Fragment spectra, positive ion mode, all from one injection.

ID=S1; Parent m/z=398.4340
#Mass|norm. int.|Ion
198.219|111|
272.294|151|C17H38NO+
282.317|184|C19H40N+
310.346|999|C21H44N+
311.349|181|
312.361|163|
313.373|109|
328.359|797|C21H46NO+
329.354|109|
396.450|179|
END
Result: Ion formula probably C26H56NO+. A better scan would help confirm this. Confidence 0.84. RT = 9.4 min

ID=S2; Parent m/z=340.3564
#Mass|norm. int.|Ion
95.090|12|
98.098|13|C6H12N+
111.118|8|
214.221|11|
224.249|7|
280.299|8|C19H38N+
308.334|9|
322.347|124|C22H44N+
323.347|23|
340.357|999|C22H46NO+ (precursor)
END
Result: C22H46NO+; most likely C22H45NO as [M+H]+. No structure assigned. Confidence 0.89. RT = 9.5 min.
Chance of each structure for C22H45NO [M+H]+: 2-[[(Z)-icos-11-enyl]amino]ethanol, CCCCCCCCC=CCCCCCCCCCCNCCO, p=28%; 3-(nonadec-1-enylamino)propan-1-ol, CCCCCCCCCCCCCCCCCC=CNCCCO, p=6%; CCCCCCCCCCCCCCCCC1CCC(O)C(C)N1 (in silico), p=3%; not listed, p=63%

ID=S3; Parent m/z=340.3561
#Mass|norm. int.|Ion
97.068|21|
97.102|45|
109.101|20|C8H13+
199.149|24|
200.204|22|
261.223|20|
322.346|141|C22H44N+
340.356|999|C22H46NO+ (precursor)
END
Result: Ion formula probably C22H46NO+. Confidence 0.87. RT = 9.5 min.
Chance of each structure for C22H45NO [M+H]+: Docosanamide, CCCCCCCCCCCCCCCCCCCCCC(N)=O, p=20%; 16-(dimethylamino)-3,7,11,15-tetramethylhexadec-2-en-1-ol, CC(=CCO)CCCC(C)CCCC(C)CCCC(C)CN(C)C, p=4%; 20-(dimethylamino)icos-11-en-1-ol, CN(C)CCCCCCCCC=CCCCCCCCCCCO, p=4%; not listed, p=72%

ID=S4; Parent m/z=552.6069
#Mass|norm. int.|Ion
267.269|370|C18H35O+
272.294|82|C17H38NO+
296.330|646|C20H42N+
297.333|141|
298.308|69|
300.327|156|C19H42NO+
356.389|301|C23H50NO+
534.594|95|
550.621|999|
552.610|951|C37H78NO+ (precursor)
END
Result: Ion formula probably C37H78NO+. Confidence 0.72. RT = 9.5 min

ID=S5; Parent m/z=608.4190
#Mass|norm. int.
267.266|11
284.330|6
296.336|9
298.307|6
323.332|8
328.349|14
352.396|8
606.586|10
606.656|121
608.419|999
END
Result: Ion formula probably C36H60NNaO3P+. Another ion of the same compound would help confirm this. RT = 9.7 min

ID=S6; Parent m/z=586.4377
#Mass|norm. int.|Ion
342.221|38|
362.188|182|C20H29NO3P+
418.251|269|C24H37NO3P+
419.256|111|
420.250|37|
474.313|999|C28H45NO3P+
475.313|183|
530.377|284|C32H53NO3P+
531.375|108|
586.439|85|C36H61NO3P+ (precursor)
END
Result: C36H61NO3P+; most likely C36H60NO3P as [M+H]+. No structure assigned. Confidence 0.82. RT = 9.7 min.
Chance of each structure for C36H60NO3P [M+H]+: CCCCN(CCCC)P(=O)(Oc1ccc(C(C)(C)C)cc1C(C)(C)C)Oc1ccc(C(C)(C)C)cc1C(C)(C)C (in silico), p=11%; CC(C)(C)c1cc(C(C)(C)C)c(OP(N)(=O)Oc2c(C(C)(C)C)cc(C(C)(C)C)cc2C(C)(C)C)c(C(C)(C)C)c1 (in silico), p=3%; not listed, p=86%

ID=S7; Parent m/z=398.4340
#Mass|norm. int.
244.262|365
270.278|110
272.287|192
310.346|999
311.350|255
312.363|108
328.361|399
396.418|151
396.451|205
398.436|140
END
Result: Ion formula probably C26H56NO+. A better scan would help confirm this. RT = 9.7 min

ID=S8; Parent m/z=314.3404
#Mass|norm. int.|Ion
142.159|54|C9H20N+
170.194|70|
226.252|218|
240.270|136|C16H34N+
244.263|75|C15H34NO+
268.303|96|
282.315|999|C19H40N+
283.318|191|
284.330|71|C19H42N+
312.371|60|
END
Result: C20H44NO+; most likely C20H43NO as [M+H]+. No structure assigned. Confidence 0.90. RT = 9.7 min

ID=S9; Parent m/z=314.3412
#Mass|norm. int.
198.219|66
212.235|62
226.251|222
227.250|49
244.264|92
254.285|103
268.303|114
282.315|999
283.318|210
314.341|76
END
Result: Mass differences fit CH4O to 282.315. Ranked ion formulas (unconfirmed): C20H44NO+ 0.45. RT = 9.7 min

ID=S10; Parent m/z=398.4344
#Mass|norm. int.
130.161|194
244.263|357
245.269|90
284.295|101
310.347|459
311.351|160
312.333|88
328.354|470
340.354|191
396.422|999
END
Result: Ion formula probably C26H56NO+. A better scan would help confirm this. RT = 9.7 min

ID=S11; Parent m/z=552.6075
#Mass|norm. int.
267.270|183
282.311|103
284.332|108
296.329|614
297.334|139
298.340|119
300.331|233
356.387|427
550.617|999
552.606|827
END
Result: Ion formula probably C37H78NO+. RT = 9.8 min

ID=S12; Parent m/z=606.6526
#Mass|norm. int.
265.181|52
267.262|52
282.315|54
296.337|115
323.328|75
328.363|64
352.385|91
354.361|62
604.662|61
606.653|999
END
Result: Not annotated. RT = 9.8 min

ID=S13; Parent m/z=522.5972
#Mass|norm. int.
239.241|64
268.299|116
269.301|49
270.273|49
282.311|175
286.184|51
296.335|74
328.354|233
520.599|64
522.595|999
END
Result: Ion formula probably C36H76N+. RT = 9.8 min

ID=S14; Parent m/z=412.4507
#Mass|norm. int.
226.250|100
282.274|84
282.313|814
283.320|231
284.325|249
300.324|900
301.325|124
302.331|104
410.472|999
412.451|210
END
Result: Ion formula C27H58NO+; adduct and structure open. A better scan would help confirm this. RT = 10.0 min

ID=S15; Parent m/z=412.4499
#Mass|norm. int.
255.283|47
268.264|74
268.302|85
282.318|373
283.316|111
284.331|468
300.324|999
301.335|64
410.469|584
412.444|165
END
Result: Ion formula C27H58NO+; adduct and structure open. A better scan would help confirm this. RT = 10.0 min

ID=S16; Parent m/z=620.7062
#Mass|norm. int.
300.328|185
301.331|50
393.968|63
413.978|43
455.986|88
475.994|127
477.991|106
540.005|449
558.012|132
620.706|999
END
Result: Reads as inorganic or metal-containing ion. Confidence 0.80. RT = 10.0 min

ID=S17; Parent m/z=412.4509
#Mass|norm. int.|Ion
282.315|827|C19H40N+
283.320|271|
284.330|333|C19H42N+
300.326|999|C19H42NO+
301.329|169|
310.349|117|C21H44N+
312.358|150|
328.358|110|C21H46NO+
410.474|431|
412.450|183|C27H58NO+ (precursor)
END
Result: Ion formula probably C27H58NO+. Confidence 0.74. RT = 10.1 min

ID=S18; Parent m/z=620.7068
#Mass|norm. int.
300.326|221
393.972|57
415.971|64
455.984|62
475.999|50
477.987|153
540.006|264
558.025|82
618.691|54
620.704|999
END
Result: Reads as inorganic or metal-containing ion. A better scan would help confirm this. Confidence 0.78. RT = 10.1 min

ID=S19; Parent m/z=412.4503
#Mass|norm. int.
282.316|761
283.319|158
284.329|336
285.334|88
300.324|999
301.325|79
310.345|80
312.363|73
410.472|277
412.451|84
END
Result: Ion formula C27H58NO+; adduct and structure open. A better scan would help confirm this. RT = 10.1 min

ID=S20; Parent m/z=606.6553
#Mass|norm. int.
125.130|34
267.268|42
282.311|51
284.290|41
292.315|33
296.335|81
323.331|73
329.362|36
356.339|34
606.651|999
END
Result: Reads as siloxane background ion. A better scan would help confirm this. Confidence 0.93. RT = 10.3 min

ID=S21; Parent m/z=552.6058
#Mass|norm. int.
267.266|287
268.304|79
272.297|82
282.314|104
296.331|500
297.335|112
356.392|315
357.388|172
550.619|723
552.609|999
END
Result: Ion formula probably C37H78NO+. RT = 10.4 min

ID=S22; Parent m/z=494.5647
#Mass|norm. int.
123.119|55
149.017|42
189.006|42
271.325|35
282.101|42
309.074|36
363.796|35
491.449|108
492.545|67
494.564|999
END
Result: Ion formula probably C34H72N+. A better scan would help confirm this. RT = 10.5 min

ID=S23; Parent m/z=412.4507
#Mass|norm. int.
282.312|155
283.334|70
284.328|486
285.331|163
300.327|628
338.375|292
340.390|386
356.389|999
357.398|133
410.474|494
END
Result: Ion formula C27H58NO+; adduct and structure open. A better scan would help confirm this. RT = 10.6 min

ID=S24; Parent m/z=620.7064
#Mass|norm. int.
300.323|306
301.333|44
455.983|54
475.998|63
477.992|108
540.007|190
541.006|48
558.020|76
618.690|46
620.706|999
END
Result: Reads as inorganic or metal-containing ion. A better scan would help confirm this. Confidence 0.78. RT = 10.6 min

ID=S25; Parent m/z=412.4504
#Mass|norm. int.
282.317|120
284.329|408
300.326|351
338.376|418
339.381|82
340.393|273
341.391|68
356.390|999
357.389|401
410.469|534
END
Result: Ion formula C27H58NO+; adduct and structure open. A better scan would help confirm this. RT = 10.6 min

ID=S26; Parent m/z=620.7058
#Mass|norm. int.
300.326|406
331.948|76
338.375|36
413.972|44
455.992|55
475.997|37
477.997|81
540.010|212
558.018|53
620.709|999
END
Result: Reads as inorganic or metal-containing ion. A better scan would help confirm this. Confidence 0.78. RT = 10.6 min

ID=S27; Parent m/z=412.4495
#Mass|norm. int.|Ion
282.310|33|
284.332|41|C19H42N+
300.322|47|
338.376|102|
339.385|37|
356.388|999|C23H50NO+
357.393|185|
392.429|24|
410.435|369|
412.448|46|C27H58NO+ (precursor)
END
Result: Ion formula probably C27H58NO+. Confidence 0.66. RT = 10.7 min

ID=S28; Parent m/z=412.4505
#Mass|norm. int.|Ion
254.285|62|C17H36N+
282.323|30|
284.328|69|
338.377|128|C23H48N+
339.383|46|
356.388|999|C23H50NO+
357.393|220|
358.396|61|
392.428|47|
410.440|180|
END
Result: Ion formula C27H58NO+; adduct and structure open. A better scan would help confirm this. Confidence 0.94. RT = 10.7 min

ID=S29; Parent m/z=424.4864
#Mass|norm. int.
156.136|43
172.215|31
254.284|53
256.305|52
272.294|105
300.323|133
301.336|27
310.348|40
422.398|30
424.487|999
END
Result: Ion formula probably C29H62N+. A better scan would help confirm this. RT = 10.8 min

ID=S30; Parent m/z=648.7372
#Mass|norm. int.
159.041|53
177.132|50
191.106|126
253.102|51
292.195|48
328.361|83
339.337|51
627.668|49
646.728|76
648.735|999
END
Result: Ion formula probably C45H94N+. A better scan would help confirm this. RT = 10.8 min

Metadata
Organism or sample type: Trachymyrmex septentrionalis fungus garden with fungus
MS platform: maXis
Study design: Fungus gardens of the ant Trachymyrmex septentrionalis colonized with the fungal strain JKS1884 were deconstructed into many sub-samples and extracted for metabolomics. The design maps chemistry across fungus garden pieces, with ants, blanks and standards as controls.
Strain: JKS1884
Material: fungus garden
Method: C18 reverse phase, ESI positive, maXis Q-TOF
Extract: dichloromethane-methanol 2:1
Data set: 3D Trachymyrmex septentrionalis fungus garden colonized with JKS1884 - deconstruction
